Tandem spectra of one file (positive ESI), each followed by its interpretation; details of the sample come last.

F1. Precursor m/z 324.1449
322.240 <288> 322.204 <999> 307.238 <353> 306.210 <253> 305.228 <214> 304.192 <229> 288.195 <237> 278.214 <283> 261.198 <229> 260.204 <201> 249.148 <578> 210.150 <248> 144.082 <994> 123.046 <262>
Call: Best ion formula, uncertain: C16H22NO6+. This spectrum alone may not be enough to confirm it. Elutes at 4.1 min.

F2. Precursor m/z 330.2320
295.193 <127> [C17H27O4+] 209.120 <999> 191.108 <203> 181.124 <199> [C11H17O2+] 163.115 <184> 149.098 <110> 149.061 <879> [C9H9O2+] 142.160 <123> 130.125 <186> 127.112 <193> [C8H15O+] 125.061 <377> [C7H9O2+] 105.034 <194> [C7H5O+] 100.113 <301> 93.071 <97> [C7H9+]
Call: Best ion formula, uncertain: C17H32NO5+. This scan alone may not settle the call. (p = 0.83). Elutes at 4.3 min.

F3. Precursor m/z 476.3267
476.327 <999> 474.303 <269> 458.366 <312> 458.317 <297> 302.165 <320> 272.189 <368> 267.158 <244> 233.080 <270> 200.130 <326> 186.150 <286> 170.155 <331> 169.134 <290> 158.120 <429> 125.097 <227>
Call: Mass differences fit H2O to 458.317. Fragments with one fitting formula: 125.097 C8H13O+. Elutes at 4.3 min.

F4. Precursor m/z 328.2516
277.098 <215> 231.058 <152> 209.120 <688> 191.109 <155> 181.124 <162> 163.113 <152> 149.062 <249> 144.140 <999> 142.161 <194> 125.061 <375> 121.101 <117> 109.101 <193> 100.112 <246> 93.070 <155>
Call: Fragments with one fitting formula: 144.140 C8H18NO+, 100.112 C6H14N+. Elutes at 4.4 min.

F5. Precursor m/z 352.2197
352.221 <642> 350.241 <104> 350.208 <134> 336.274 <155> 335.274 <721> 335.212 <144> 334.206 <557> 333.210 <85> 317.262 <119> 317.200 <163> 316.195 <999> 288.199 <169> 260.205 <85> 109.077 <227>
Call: Best ion formula, uncertain: C16H31N3NaO4+. This spectrum alone may not be enough to confirm it. Elutes at 4.4 min.

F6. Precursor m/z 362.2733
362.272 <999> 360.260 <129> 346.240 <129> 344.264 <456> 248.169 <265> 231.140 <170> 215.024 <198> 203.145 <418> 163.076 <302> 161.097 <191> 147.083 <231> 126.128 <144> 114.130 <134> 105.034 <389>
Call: Tentative formulas, best first: C19H40NO3S+ (83% of fragment height). If right, neutral C19H39NO3S, [M+H]+. Assuming C19H40NO3S+: assigned ions: 346.240 C18H36NO3S+, 344.264 C19H38NO2S+, 248.169 C12H26NO2S+, 231.140 C12H23O2S+, 203.145 C11H23OS+, 147.083 C7H15OS+, 126.128 C8H16N+, 105.034 C7H5O+. Mass differences fit H2O to 344.264. Elutes at 4.4 min.

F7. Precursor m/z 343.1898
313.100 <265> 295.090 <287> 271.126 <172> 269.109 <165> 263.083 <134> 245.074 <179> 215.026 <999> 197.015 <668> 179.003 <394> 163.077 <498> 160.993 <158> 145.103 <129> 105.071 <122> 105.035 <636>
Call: Not annotated. Elutes at 4.6 min.

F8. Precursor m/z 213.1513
149.062 <344> 131.086 <108> [C10H11+] 107.086 <115> [C8H11+] 106.037 <113> 105.071 <82> [C8H9+] 105.035 <999> [C7H5O+] 95.087 <166> 95.051 <151> 93.070 <142> [C7H9+] 91.056 <112> 84.961 <66> 81.071 <243> [C6H9+] 79.056 <103> [C6H7+] 67.057 <94>
Call: The ion is C12H21O3+. This scan alone may not settle the call. (p = 0.98). Elutes at 4.7 min.
Chance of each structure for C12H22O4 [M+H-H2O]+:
  Dodecanedioic acid, O=C(O)CCCCCCCCCCC(=O)O 0.11
  not listed 0.89

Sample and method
Organism or sample type: Homo sapiens
MS platform: impact
Material: feces
Extract: methanol-water (1:1)
Clinical group: type 1 diabetes
Method: C18 reverse phase, positive ESI, Bruker Maxis Impact
Dataset: SEED Grants - - Fecal
